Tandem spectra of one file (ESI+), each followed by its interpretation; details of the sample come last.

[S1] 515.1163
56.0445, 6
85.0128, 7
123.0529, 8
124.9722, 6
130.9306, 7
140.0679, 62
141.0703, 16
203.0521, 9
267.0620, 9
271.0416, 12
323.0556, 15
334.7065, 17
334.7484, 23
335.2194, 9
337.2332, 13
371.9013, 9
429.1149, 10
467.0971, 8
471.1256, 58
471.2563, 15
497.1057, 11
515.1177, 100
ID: Ion formula probably C23H24NaO12+. A better scan would help confirm this. Elutes at 5.5 min.

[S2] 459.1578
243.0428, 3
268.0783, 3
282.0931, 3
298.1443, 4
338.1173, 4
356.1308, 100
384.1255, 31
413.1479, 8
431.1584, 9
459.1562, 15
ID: Ion formula probably C23H27N2O6S+. Elutes at 5.5 min.
Peak formulas, by exact mass: 459.1562 C23H27N2O6S+ (precursor); 384.1255 C21H22NO4S+; 356.1308 C20H22NO3S+; 298.1443 C18H20NO3+

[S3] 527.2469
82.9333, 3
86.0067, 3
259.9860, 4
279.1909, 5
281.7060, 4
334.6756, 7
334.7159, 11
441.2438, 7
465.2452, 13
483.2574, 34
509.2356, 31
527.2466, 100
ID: Ion C24H40NaO11+, likely [M+Na]+ of C24H40O11; structure open. Elutes at 5.5 min.
Peak formulas, by exact mass: 527.2466 C24H40NaO11+ (precursor); 509.2356 C24H38NaO10+; 483.2574 C23H40NaO9+; 465.2452 C23H38NaO8+

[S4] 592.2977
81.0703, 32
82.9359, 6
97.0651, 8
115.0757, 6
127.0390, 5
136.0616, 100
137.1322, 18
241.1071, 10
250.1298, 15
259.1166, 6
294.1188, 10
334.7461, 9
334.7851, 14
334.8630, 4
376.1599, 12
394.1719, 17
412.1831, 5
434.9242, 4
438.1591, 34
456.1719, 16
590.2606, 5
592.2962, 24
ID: Ion formula probably C27H46NO13+. A better scan would help confirm this. Elutes at 5.6 min.

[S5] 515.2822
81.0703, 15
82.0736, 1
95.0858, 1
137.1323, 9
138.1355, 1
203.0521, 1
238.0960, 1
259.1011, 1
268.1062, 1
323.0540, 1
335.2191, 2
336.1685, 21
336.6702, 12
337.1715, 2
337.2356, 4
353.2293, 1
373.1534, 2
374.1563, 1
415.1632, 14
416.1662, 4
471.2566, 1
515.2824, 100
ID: Ion formula probably C24H44NaO10+. This ion alone may not settle the call. Elutes at 5.6 min.

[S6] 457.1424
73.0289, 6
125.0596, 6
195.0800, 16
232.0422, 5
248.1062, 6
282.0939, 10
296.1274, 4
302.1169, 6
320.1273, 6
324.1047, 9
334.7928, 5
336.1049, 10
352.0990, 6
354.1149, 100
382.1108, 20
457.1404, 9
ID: Ion formula probably C23H25N2O6S+. Elutes at 5.7 min.
Peak formulas, by exact mass: 457.1404 C23H25N2O6S+ (precursor); 382.1108 C21H20NO4S+; 354.1149 C20H20NO3S+; 352.0990 C20H18NO3S+; 336.1049 C20H18NO2S+; 324.1047 C19H18NO2S+; 320.1273 C20H18NO3+; 302.1169 C20H16NO2+; 282.0939 C17H16NOS+; 248.1062 C17H14NO+; 232.0422 C12H10NO2S+; 125.0596 C7H9O2+; 73.0289 C3H5O2+

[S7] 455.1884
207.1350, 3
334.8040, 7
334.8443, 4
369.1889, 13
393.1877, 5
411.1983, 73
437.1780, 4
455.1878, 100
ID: Ion C20H32NaO10+, likely [M+Na]+ of C20H32O10; structure open. Elutes at 5.9 min.
Peak formulas, by exact mass: 455.1878 C20H32NaO10+ (precursor); 437.1780 C20H30NaO9+; 411.1983 C19H32NaO8+; 393.1877 C19H30NaO7+; 369.1889 C17H30NaO7+

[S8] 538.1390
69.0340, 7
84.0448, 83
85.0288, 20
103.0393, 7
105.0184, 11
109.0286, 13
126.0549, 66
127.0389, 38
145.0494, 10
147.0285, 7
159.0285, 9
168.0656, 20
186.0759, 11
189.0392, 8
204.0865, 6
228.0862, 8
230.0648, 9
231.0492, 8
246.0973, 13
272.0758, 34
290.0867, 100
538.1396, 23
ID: Ion formula probably C20H28NO16+. Elutes at 6.0 min.
Peak formulas, by exact mass: 538.1396 C20H28NO16+ (precursor); 290.0867 C11H16NO8+; 272.0758 C11H14NO7+; 246.0973 C10H16NO6+; 231.0492 C9H11O7+; 228.0862 C10H14NO5+; 204.0865 C8H14NO5+; 189.0392 C7H9O6+; 186.0759 C8H12NO4+; 168.0656 C8H10NO3+; 159.0285 C6H7O5+; 147.0285 C5H7O5+; 145.0494 C6H9O4+; 127.0389 C6H7O3+; 126.0549 C6H8NO2+; 109.0286 C6H5O2+; 105.0184 C3H5O4+; 103.0393 C4H7O3+; 85.0288 C4H5O2+; 84.0448 C4H6NO+; 69.0340 C4H5O+

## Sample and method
Species: Silphium terebinthinaceum
Acquired on: Orbitrap Fusion
Sample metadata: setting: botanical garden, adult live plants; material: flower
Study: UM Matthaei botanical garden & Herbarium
